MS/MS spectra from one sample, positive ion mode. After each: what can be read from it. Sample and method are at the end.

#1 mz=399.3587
m/z 380.318|5; 379.316|11; 298.302|4; 297.297|22; 296.295|100 (C19H38NO+ (loss of C4H9NO2)).
Annotation: [M+H]+ of C23H46N2O3; probably pendecamaine, CCCCCCCCCCCCCCCC(=O)NCCC[N+](C)(C)CC(=O)[O-] or a near isomer. Likely class: Carboxylic acids and derivatives. Observed at 418 s.
Possible structures for C23H46N2O3 [M+H]+ (probability): pendecamaine, CCCCCCCCCCCCCCCC(=O)NCCC[N+](C)(C)CC(=O)[O-] 0.80; other 0.20

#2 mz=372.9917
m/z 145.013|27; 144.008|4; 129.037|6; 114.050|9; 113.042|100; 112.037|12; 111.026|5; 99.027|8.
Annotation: Ranked ion formulas (unconfirmed): C14H10N2NaO5S2+, score 0.13. Observed at 462 s.

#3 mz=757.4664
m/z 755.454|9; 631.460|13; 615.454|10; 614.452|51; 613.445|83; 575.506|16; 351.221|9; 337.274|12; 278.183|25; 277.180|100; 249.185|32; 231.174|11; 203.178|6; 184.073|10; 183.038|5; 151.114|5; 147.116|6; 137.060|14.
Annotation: Fragments with one fitting formula: 147.116 C11H15+, 137.060 C8H9O2+. Observed at 567 s.

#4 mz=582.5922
m/z 580.638|8; 580.352|19; 579.350|45; 538.545|13; 537.538|25; 493.548|6; 492.558|7; 300.306|14; 299.306|70 (C18H39N2O+); 283.278|25; 282.280|100 (C18H36NO+); 282.193|5; 281.299|24; 281.268|6; 279.008|5; 254.282|11 (C17H36N+).
Annotation: [M+NH4]+ of C36H72N2O2; a weak lead is N-[2-(hexadecanoylamino)ethyl]octadecanamide, CCCCCCCCCCCCCCCCCC(=O)NCCNC(=O)CCCCCCCCCCCCCCC or something close to it. A better scan would help confirm this. Observed at 720 s.
Possible structures for C36H72N2O2 [M+NH4]+ (probability): N-[2-(hexadecanoylamino)ethyl]octadecanamide, CCCCCCCCCCCCCCCCCC(=O)NCCNC(=O)CCCCCCCCCCCCCCC 0.67; other 0.33

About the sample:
Source given for the study: food metagenome
Acquired on: maXis
Method: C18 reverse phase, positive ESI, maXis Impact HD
Material: food
Title: GFOP - Food - Plate1-26;28
